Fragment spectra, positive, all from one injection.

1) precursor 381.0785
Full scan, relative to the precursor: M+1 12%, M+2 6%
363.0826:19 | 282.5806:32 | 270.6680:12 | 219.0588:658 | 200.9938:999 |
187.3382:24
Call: Reads as inorganic or metal-containing ion. A better scan would help confirm this. Estimated probability 0.78. Retention 13.0 min. Collision energy 35.

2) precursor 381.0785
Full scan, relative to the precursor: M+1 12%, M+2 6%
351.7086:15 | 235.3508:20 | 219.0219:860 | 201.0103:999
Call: Reads as inorganic or metal-containing ion. A better scan would help confirm this. Estimated probability 0.78. Retention 13.1 min. Collision energy 35.

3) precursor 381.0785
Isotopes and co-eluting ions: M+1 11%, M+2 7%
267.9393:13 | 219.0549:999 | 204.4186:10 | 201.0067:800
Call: Reads as inorganic or metal-containing ion. A better scan would help confirm this. Estimated probability 0.78. Retention 13.1 min. Collision energy 35.

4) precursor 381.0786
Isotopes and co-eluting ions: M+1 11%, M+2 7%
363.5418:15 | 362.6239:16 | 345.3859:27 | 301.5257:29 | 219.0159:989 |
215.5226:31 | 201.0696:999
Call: Reads as inorganic or metal-containing ion. A better scan would help confirm this. Estimated probability 0.78. Retention 13.2 min. Collision energy 35.

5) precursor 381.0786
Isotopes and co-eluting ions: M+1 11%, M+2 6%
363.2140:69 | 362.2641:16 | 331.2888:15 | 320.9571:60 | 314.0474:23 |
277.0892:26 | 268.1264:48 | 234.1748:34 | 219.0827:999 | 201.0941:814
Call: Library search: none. No confident formula. Retention 13.5 min. Collision energy 35.

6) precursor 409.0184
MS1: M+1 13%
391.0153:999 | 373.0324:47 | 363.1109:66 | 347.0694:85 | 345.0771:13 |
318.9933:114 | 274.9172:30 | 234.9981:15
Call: Reads as inorganic or metal-containing ion. A better scan would help confirm this. Estimated probability 0.78. Retention 14.8 min. Collision energy 35.

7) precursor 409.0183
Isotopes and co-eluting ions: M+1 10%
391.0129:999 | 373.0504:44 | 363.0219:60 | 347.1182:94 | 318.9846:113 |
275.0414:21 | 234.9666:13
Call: Reads as inorganic or metal-containing ion. A better scan would help confirm this. Estimated probability 0.78. Retention 15.3 min. Collision energy 35.

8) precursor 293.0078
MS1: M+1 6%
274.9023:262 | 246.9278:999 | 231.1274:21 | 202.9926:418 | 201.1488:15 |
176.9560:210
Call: Reads as inorganic or metal-containing ion. Estimated probability 0.65. Retention 16.5 min. Collision energy 35.

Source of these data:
Listed for the study as a whole: Petroselinum crispum, blank sample
Mass spectrometer: LTQ-FT (Thermo Fisher Scientific)
Run details: treatment: cultivation shelf grown; organism: Petroselinum crispum; tissue: root; cultivar: Paramount
Data set: LC-MS analysis of parsley
Accession: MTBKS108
